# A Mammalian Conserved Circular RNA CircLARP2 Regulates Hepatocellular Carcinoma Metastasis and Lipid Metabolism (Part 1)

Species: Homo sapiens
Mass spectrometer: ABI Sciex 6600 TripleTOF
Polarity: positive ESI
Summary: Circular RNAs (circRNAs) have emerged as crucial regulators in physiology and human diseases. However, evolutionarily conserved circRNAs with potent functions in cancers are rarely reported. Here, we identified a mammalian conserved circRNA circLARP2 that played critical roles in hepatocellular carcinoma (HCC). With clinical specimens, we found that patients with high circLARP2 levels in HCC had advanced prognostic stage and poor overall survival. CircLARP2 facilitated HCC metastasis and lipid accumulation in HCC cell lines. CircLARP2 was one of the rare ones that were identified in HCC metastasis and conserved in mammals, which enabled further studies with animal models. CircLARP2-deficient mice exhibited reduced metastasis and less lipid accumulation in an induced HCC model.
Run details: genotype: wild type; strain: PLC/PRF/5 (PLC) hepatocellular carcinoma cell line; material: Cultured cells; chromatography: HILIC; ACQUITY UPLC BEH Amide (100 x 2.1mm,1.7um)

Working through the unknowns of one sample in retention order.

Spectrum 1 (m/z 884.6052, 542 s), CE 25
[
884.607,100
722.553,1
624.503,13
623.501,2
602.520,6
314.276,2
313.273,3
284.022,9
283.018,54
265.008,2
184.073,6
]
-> Tentative composition C46H87NNaO13+. Another ion of the same compound would help confirm this. The spectrum may be mixed.

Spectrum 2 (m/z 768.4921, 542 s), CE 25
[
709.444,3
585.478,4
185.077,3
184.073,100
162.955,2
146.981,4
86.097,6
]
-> C40H76KNO8P+; most likely C40H76NO8P as [M+K]+. No structure assigned. Another ion of the same compound would help confirm this. (p = 0.73) The spectrum may be mixed.
Fragment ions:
m/z 86.097 C5H12N+

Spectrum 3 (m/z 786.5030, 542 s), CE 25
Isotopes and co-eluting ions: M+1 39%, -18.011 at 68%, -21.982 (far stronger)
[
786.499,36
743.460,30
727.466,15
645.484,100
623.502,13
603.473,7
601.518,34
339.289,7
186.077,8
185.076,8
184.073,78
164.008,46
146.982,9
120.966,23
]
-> The ion is C43H74NNaO8P+. Another ion of the same compound would help confirm this. (p = 0.96).
Fragment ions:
m/z 786.499 C43H74NNaO8P+ precursor
m/z 743.460 C41H69NaO8P+ (loss of C2H5N)
m/z 727.466 C41H69NaO7P+ (loss of C2H5NO)
m/z 339.289 C21H39O3+
m/z 164.008 C2H8NNaO4P+
m/z 146.982 C2H5NaO4P+

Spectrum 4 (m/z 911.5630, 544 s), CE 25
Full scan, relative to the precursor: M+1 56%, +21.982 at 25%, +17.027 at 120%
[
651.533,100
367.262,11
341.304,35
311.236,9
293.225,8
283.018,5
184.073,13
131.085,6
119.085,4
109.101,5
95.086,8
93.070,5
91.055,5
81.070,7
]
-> Likely the lipid PI 40:6 (C49H83O13P, [M+H]+). (p = 0.74).
Fragment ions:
m/z 367.262 C25H35O2+
m/z 341.304 C21H41O3+
m/z 184.073 C9H12O4+•
m/z 131.085 C10H11+
m/z 119.085 C9H11+
m/z 109.101 C8H13+
m/z 95.086 C7H11+
m/z 93.070 C7H9+
m/z 91.055 C7H7+
m/z 81.070 C6H9+

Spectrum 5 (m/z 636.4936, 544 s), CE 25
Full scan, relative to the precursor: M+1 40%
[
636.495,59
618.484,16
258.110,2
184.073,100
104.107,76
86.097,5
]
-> Tentatively the lipid LPC 26:0 (C34H70NO7P, [M+H]+). (p = 0.57).
Fragment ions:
m/z 636.495 C34H71NO7P+ precursor
m/z 618.484 C34H69NO6P+ (loss of H2O)
m/z 184.073 C5H15NO4P+
m/z 104.107 C5H14NO+
m/z 86.097 C5H12N+

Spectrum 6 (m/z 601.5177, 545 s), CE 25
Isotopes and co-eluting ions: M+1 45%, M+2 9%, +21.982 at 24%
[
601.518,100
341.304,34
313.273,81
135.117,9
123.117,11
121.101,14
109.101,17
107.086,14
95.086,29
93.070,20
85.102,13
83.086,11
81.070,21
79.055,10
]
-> Tentative composition C39H69O4+. (p = 0.78).
Fragment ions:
m/z 601.518 C39H69O4+ precursor
m/z 341.304 C21H41O3+
m/z 313.273 C19H37O3+
m/z 135.117 C10H15+
m/z 123.117 C9H15+
m/z 121.101 C9H13+
m/z 109.101 C8H13+
m/z 107.086 C8H11+
m/z 95.086 C7H11+
m/z 93.070 C7H9+
m/z 85.102 C6H13+
m/z 83.086 C6H11+
m/z 81.070 C6H9+
m/z 79.055 C6H7+

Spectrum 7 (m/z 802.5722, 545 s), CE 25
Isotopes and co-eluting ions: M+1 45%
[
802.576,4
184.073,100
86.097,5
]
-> C47H81NO7P+; most likely C47H80NO7P as [M+H]+. No structure assigned. (p = 0.83).
Fragment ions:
m/z 802.576 C47H81NO7P+ precursor
m/z 184.073 C5H15NO4P+
m/z 86.097 C5H12N+

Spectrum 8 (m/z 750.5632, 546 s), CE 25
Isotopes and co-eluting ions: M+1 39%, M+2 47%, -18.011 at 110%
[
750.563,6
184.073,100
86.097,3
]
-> The ion is C40H81NO9P+. (p = 1.00).
Fragment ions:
m/z 750.563 C40H81NO9P+ precursor
m/z 184.073 C5H15NO4P+

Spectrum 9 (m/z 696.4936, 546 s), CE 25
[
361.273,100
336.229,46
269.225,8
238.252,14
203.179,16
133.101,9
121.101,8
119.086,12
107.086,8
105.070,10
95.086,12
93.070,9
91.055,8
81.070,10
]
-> C39H71NO7P+; most likely C39H70NO7P as [M+H]+. No structure assigned. Class: Glycerophospholipids. (p = 0.99).
Fragment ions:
m/z 361.273 C23H37O3+
m/z 336.229 C16H35NO4P+
m/z 203.179 C15H23+
m/z 133.101 C10H13+
m/z 121.101 C9H13+
m/z 119.086 C9H11+
m/z 107.086 C8H11+
m/z 105.070 C8H9+
m/z 95.086 C7H11+
m/z 93.070 C7H9+
m/z 91.055 C7H7+
m/z 81.070 C6H9+

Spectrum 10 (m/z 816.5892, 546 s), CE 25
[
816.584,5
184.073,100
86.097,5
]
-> Tentative composition C46H84NNaO7P+. (p = 0.57).
Fragment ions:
m/z 816.584 C46H84NNaO7P+ precursor
m/z 86.097 C5H12N+

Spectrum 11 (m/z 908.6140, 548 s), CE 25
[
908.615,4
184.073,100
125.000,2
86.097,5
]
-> Tentatively the lipid PC 46:11 (C54H86NO8P, [M+H]+). (p = 0.63).
Fragment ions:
m/z 908.615 C54H87NO8P+ precursor
m/z 184.073 C5H15NO4P+
m/z 86.097 C5H12N+

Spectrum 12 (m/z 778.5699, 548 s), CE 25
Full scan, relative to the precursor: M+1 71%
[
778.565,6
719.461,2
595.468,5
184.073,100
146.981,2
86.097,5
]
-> Tentative composition C45H81NO7P+.
Fragment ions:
m/z 595.468 C32H68O7P+
m/z 184.073 C5H15NO4P+
m/z 86.097 C5H12N+

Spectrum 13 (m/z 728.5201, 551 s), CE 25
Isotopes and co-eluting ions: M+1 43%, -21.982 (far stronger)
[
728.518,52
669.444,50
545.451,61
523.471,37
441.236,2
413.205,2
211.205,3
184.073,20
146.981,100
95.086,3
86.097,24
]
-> C38H76NNaO8P+; most likely C38H76NO8P as [M+Na]+. No structure assigned. Class: Glycerophospholipids. (p = 0.89).
Fragment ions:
m/z 728.518 C38H76NNaO8P+ precursor
m/z 146.981 C2H5NaO4P+
m/z 86.097 C5H12N+

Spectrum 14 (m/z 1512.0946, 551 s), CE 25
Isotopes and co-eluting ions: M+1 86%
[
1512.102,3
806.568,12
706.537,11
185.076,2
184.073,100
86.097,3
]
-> Tentatively PE-NMe(16:0/20:3(8Z,11Z,14Z)), CCCCCC=CCC=CCC=CCCCCCCC(=O)OC(COC(=O)CCCCCCCCCCCCCCC)COP(=O)(O)OCCNC or a related isomer (C42H78NO8P, [2M+H]+). Another ion of the same compound would help confirm this. (p = 0.52).
Fragment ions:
m/z 1512.102 C84H157N2O16P2+ precursor
m/z 184.073 C5H15NO4P+

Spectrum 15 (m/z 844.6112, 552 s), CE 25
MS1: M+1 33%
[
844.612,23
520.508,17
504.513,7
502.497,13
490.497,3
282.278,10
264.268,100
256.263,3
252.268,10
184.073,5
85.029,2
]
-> Likely the lipid Hex2Cer 34:1;O2 (C46H87NO13, [M+H-H2O]+). (p = 0.77).
Fragment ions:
m/z 844.612 C46H86NO12+ precursor
m/z 520.508 C34H66NO2+
m/z 504.513 C34H66NO+
m/z 502.497 C34H64NO+
m/z 282.278 C18H36NO+
m/z 264.268 C18H34N+
m/z 252.268 C17H34N+

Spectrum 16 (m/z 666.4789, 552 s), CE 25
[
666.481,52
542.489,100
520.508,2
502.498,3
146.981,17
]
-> C36H70NNaO6P+; most likely C36H70NO6P as [M+Na]+. No structure assigned. (p = 0.90).
Chance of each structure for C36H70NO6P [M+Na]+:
CCCCCCCCCCCCCC=CC(O)C(COP1(=O)OCCO1)NC(=O)CCCCCCCCCCCCCCC (in silico) 0.21
not listed 0.79
Fragment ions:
m/z 666.481 C36H70NNaO6P+ precursor
m/z 542.489 C34H65NNaO2+
m/z 146.981 C2H5NaO4P+

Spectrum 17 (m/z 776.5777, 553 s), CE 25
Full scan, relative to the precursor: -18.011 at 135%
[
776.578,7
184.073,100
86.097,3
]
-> C42H83NO9P+; most likely C42H82NO9P as [M+H]+. No structure assigned. (p = 0.85).
Fragment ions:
m/z 776.578 C42H83NO9P+ precursor
m/z 184.073 C5H15NO4P+

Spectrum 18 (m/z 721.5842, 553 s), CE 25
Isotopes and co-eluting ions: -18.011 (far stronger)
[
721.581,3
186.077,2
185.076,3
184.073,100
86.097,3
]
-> C39H82N2O7P+; most likely C39H81N2O7P as [M+H]+. No structure assigned. (p = 0.74).
Fragment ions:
m/z 721.581 C39H82N2O7P+ precursor
m/z 184.073 C5H15NO4P+

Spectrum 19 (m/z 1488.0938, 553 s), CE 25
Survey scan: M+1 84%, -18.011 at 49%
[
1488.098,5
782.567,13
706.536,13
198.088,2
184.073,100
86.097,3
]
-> Tentative composition C82H157N2O16P2+.
Fragment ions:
m/z 1488.098 C82H157N2O16P2+ precursor
m/z 184.073 C5H15NO4P+

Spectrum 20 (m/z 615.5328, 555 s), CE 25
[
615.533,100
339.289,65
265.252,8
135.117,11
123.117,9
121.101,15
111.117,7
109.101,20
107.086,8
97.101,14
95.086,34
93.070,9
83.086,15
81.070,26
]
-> C40H71O4+; most likely C40H72O5 as [M+H-H2O]+. No structure assigned. (p = 0.86).
Fragment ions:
m/z 615.533 C40H71O4+ precursor
m/z 339.289 C21H39O3+
m/z 265.252 C18H33O+
m/z 135.117 C10H15+
m/z 123.117 C9H15+
m/z 121.101 C9H13+
m/z 111.117 C8H15+
m/z 109.101 C8H13+
m/z 107.086 C8H11+
m/z 97.101 C7H13+
m/z 95.086 C7H11+
m/z 93.070 C7H9+
m/z 83.086 C6H11+
m/z 81.070 C6H9+

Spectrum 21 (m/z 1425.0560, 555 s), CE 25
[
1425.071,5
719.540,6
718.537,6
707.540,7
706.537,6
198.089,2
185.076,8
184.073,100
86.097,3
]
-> Likely the lipid PC 30:1 (C38H74NO8P, [2M+NH4]+). Another ion of the same compound would help confirm this. (p = 0.81).
Fragment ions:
m/z 1425.071 C76H152N3O16P2+ precursor
m/z 184.073 C5H15NO4P+

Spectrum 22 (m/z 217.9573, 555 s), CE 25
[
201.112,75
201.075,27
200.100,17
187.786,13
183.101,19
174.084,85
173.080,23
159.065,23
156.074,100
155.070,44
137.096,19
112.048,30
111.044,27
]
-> No annotation.

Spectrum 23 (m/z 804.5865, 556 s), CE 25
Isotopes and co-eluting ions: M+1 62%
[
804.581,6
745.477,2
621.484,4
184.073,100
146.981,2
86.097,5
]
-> C47H83NO7P+; most likely C47H82NO7P as [M+H]+. No structure assigned. This scan alone may not settle the call. (p = 0.87).
Fragment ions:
m/z 621.484 C34H70O7P+
m/z 184.073 C5H15NO4P+
m/z 86.097 C5H12N+

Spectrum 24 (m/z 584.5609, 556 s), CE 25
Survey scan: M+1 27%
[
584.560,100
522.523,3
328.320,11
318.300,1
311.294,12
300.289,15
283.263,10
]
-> Tentative composition C36H74NO4+. (p = 0.73).
Fragment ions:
m/z 584.560 C36H74NO4+ precursor
m/z 522.523 C34H68NO2+ (loss of C2H6O2)
m/z 328.320 C20H42NO2+
m/z 318.300 C18H40NO3+
m/z 311.294 C20H39O2+
m/z 300.289 C18H38NO2+
m/z 283.263 C18H35O2+

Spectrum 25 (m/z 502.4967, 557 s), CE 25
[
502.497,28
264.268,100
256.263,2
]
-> Likely the lipid Cer 34:1;O2 (C34H67NO3, [M+H-2H2O]+). (p = 0.83).
Fragment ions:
m/z 502.497 C34H64NO+ precursor
m/z 264.268 C18H34N+

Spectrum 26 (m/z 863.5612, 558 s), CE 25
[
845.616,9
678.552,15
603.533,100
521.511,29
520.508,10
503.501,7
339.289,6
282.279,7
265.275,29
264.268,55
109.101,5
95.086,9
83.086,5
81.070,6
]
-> C45H84O13P+; most likely C45H83O13P as [M+H]+. No structure assigned. The spectrum may be mixed.

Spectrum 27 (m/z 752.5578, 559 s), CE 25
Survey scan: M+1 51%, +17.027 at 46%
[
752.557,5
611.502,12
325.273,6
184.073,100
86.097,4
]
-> The ion is C43H79NO7P+. Class: Glycerophospholipids. This scan alone may not settle the call. (p = 0.97).
Fragment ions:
m/z 752.557 C43H79NO7P+ precursor
m/z 325.273 C20H37O3+
m/z 184.073 C5H15NO4P+

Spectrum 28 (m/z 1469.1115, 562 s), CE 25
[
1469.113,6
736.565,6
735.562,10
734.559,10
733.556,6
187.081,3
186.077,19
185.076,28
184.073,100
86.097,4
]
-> Tentative composition C80H160NO17P2+. (p = 0.50).
Fragment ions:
m/z 1469.113 C80H160NO17P2+ precursor
m/z 184.073 C5H15NO4P+

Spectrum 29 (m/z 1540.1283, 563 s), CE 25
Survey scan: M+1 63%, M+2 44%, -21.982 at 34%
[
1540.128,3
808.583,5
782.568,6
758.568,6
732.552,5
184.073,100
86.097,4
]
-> Tentative composition C86H161N2O16P2+.
Fragment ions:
m/z 1540.128 C86H161N2O16P2+ precursor
m/z 184.073 C5H15NO4P+
